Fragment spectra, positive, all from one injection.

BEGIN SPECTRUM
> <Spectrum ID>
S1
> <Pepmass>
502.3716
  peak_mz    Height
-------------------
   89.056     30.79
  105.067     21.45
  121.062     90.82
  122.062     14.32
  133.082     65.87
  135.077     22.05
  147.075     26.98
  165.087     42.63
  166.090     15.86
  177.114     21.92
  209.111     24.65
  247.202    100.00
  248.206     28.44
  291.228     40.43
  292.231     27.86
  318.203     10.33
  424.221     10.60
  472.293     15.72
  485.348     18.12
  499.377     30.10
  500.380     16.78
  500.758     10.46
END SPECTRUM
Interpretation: Ion formula C27H52NO7+; adduct and structure open. A better scan would help confirm this. Some main peaks are unassigned, so the spectrum may be mixed. Retention time: 441 s.

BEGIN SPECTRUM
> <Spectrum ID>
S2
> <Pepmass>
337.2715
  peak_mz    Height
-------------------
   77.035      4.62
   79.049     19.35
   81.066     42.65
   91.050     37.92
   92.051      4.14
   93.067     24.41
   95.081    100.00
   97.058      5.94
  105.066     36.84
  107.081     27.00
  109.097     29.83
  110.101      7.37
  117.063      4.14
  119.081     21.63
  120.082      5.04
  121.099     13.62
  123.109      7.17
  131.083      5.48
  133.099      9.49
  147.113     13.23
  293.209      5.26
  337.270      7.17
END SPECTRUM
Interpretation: Ion formula probably C21H37O3+. The call may need more than this one scan. Some main peaks are unassigned, so the spectrum may be mixed. Retention time: 471 s.

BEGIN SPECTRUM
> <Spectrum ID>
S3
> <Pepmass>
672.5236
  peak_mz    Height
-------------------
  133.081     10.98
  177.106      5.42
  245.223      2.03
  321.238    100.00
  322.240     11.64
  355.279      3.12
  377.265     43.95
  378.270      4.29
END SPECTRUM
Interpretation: Ion formula probably C34H74NO11+. A better scan would help confirm this. Some main peaks are unassigned, so the spectrum may be mixed. Retention time: 471 s.

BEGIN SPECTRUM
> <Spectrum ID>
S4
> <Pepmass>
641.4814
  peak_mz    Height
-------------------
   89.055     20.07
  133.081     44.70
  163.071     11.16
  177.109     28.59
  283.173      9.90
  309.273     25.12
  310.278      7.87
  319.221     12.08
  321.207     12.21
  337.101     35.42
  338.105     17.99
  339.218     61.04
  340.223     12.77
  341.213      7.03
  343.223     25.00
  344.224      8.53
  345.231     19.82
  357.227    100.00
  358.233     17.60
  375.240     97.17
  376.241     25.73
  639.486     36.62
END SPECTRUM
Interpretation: Ion formula probably C33H69O11+. A better scan would help confirm this. Some main peaks are unassigned, so the spectrum may be mixed. Retention time: 454 s.

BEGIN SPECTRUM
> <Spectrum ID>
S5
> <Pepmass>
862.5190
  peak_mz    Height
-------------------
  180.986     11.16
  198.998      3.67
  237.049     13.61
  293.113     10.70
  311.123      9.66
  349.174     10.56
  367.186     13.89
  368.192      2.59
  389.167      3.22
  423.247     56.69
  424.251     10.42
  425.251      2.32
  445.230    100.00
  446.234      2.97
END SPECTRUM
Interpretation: Tentatively dibutyl 2-dibutoxyphosphorylbutanedioate, CCCCOC(=O)CC(C(=O)OCCCC)P(=O)(OCCCC)OCCCC (C20H39O7P, [2M+NH4]+). This ion alone may not settle the call. Confidence 0.53. Retention time: 466 s.

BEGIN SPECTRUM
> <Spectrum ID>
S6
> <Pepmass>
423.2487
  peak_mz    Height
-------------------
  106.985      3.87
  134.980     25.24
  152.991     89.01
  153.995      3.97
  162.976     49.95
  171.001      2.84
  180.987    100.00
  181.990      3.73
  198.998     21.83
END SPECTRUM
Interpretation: Ion formula probably C20H40O7P+. This ion alone may not settle the call. Some main peaks are unassigned, so the spectrum may be mixed. Retention time: 472 s.

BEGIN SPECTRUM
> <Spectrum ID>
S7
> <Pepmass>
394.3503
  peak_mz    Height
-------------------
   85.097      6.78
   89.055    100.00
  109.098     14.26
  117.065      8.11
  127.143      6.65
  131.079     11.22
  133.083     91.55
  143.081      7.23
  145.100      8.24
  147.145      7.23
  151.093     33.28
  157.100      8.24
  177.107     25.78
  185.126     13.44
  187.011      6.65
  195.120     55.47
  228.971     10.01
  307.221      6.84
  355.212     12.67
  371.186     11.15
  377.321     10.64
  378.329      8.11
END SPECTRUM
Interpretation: Ion formula probably C21H48NO5+. A better scan would help confirm this. Some main peaks are unassigned, so the spectrum may be mixed. Retention time: 466 s.

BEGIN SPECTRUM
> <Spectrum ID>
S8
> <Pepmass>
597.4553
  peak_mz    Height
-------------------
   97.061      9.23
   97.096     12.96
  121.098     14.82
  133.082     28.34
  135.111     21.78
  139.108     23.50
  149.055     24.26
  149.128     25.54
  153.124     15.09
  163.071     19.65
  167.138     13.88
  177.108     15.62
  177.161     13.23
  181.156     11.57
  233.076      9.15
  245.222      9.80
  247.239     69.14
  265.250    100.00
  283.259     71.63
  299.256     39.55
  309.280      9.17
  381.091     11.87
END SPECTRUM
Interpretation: Ion formula probably C31H65O10+. A better scan would help confirm this. Some main peaks are unassigned, so the spectrum may be mixed. Retention time: 457 s.

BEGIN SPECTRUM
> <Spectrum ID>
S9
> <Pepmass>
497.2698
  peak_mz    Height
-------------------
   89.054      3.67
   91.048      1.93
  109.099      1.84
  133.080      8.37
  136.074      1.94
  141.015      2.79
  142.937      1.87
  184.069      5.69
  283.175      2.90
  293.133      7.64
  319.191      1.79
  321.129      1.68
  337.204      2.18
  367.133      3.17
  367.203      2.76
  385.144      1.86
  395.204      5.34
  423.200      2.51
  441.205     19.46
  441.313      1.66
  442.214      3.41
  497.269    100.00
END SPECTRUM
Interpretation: Ion formula C24H42NaO9+; adduct and structure open. This ion alone may not settle the call. Retention time: 478 s.

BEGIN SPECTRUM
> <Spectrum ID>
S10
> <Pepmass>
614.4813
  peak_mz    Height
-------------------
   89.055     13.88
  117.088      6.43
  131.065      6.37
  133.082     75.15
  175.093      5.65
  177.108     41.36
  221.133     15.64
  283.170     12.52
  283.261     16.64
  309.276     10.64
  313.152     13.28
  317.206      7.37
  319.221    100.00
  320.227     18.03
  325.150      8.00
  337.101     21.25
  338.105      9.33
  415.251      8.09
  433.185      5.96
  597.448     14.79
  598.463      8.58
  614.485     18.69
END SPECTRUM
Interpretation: Ion formula C31H68NO10+; adduct and structure open. A better scan would help confirm this. Some main peaks are unassigned, so the spectrum may be mixed. Retention time: 440 s.

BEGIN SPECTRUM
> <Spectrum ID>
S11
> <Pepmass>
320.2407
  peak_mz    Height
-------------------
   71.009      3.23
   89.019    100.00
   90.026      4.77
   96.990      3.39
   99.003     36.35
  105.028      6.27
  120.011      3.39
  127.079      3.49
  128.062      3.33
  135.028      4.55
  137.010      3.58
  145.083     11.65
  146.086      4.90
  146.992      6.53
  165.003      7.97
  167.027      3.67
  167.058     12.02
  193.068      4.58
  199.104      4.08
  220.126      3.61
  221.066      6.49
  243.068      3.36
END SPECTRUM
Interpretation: Ion formula probably C16H34NO5+. A better scan would help confirm this. Some main peaks are unassigned, so the spectrum may be mixed. Retention time: 465 s.

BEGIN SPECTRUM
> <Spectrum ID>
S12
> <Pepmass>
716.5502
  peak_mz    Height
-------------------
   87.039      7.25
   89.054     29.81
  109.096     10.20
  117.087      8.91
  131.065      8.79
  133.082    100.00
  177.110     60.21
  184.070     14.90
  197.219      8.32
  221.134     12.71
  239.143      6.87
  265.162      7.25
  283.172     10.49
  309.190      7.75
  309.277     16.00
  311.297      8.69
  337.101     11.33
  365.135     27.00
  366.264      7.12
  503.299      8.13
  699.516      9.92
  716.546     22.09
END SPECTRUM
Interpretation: Ion formula probably C36H78NO12+. A better scan would help confirm this. Some main peaks are unassigned, so the spectrum may be mixed. Retention time: 474 s.

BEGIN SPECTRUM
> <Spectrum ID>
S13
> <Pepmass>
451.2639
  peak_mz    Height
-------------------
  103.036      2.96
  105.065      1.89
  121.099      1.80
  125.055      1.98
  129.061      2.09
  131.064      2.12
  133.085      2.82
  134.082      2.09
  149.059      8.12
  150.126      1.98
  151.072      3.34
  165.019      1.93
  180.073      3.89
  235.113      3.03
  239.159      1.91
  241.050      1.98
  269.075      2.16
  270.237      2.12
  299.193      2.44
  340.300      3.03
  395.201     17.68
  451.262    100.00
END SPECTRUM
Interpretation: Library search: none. No formula scored well. Precursor loses C4H8 to 395.201. Small ions: 150.126 C10H16N+, 105.065 C3H9N2O2+. Retention time: 474 s.

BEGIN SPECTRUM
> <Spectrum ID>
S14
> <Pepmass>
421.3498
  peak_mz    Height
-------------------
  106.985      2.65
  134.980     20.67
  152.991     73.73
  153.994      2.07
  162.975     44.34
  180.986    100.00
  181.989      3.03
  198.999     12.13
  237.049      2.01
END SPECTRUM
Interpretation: Ion formula probably C23H49O6+. This ion alone may not settle the call. Some main peaks are unassigned, so the spectrum may be mixed. Retention time: 462 s.

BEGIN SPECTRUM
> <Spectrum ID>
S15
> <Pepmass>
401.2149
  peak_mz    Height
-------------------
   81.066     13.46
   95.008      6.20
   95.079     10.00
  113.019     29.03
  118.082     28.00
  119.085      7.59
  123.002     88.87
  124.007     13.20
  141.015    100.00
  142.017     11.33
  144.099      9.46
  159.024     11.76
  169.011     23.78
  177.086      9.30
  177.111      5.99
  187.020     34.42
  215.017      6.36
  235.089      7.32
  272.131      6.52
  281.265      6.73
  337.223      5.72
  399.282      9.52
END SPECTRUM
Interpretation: Likely formula C20H32O8 ([M+H]+, ion C20H33O8+). Some main peaks are unassigned, so the spectrum may be mixed. Retention time: 440 s.

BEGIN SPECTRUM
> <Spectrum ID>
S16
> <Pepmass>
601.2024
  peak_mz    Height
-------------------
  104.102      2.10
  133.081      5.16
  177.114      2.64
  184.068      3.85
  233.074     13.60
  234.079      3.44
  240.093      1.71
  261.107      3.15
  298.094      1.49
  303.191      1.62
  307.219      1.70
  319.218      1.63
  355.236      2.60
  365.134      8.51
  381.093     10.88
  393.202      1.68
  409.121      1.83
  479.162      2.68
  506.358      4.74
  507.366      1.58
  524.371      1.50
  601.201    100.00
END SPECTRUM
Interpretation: Ion formula probably C32H34NaO10+. A better scan would help confirm this. Retention time: 444 s.

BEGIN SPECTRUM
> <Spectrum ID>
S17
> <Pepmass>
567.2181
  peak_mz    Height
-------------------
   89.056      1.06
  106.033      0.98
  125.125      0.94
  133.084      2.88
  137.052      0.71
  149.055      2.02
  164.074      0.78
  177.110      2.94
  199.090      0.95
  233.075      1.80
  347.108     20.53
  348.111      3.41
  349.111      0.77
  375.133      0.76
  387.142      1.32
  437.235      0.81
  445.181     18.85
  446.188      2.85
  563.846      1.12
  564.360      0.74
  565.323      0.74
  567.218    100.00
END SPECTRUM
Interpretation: Likely formula C29H36O10 ([M+Na]+, ion C29H36NaO10+). Confidence 0.81. Retention time: 437 s.

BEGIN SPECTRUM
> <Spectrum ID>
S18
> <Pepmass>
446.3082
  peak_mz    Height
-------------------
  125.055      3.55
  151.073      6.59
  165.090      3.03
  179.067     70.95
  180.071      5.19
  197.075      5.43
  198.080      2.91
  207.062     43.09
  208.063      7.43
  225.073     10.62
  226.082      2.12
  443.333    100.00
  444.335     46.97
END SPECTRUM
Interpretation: Ion formula probably C23H44NO7+. A better scan would help confirm this. Some main peaks are unassigned, so the spectrum may be mixed. Retention time: 477 s.

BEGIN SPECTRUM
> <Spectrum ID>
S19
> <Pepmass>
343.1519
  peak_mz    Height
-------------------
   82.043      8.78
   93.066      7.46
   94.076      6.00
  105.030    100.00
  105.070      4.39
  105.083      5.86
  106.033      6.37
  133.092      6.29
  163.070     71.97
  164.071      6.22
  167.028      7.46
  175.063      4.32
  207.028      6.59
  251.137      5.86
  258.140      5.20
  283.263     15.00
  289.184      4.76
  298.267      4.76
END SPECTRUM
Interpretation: Ion formula C20H23O5+; adduct and structure open. A better scan would help confirm this. Some main peaks are unassigned, so the spectrum may be mixed. Retention time: 477 s.

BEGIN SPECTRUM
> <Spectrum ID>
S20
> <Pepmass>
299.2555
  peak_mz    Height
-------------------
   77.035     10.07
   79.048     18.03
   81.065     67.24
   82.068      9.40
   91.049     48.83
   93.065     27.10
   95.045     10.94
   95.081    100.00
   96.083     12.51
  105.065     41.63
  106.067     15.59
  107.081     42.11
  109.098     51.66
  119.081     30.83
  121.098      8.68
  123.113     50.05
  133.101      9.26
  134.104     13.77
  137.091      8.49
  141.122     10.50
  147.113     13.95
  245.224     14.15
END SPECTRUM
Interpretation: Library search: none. No formula scored well. Precursor loses 3 H2O to 245.224. Retention time: 463 s.

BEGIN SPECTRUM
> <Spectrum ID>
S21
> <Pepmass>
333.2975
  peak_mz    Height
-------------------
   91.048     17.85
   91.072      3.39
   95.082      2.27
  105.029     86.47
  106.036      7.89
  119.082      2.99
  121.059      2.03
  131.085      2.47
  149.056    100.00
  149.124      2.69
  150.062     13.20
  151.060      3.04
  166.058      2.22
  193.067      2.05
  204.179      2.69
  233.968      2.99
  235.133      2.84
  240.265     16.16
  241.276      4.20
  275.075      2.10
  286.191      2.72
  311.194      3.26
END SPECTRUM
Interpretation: Ion formula probably C19H41O4+. A better scan would help confirm this. Some main peaks are unassigned, so the spectrum may be mixed. Retention time: 460 s.

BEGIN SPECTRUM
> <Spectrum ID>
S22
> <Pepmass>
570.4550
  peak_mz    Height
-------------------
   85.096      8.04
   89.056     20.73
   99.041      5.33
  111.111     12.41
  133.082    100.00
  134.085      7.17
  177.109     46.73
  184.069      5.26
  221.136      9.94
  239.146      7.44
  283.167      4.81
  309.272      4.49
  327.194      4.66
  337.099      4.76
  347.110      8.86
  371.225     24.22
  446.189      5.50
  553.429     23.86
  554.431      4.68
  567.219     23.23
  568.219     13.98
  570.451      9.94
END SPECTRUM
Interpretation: Ion formula probably C29H64NO9+. Some main peaks are unassigned, so the spectrum may be mixed. Retention time: 444 s.

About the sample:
Organism or sample type: Homo sapiens
Mass spectrometer: maXis
Study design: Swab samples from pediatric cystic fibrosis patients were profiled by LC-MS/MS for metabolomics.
Run details: method: maXis LC-MS/MS; clinical group: pediatric cystic fibrosis
Data set: Pediatric CF samples
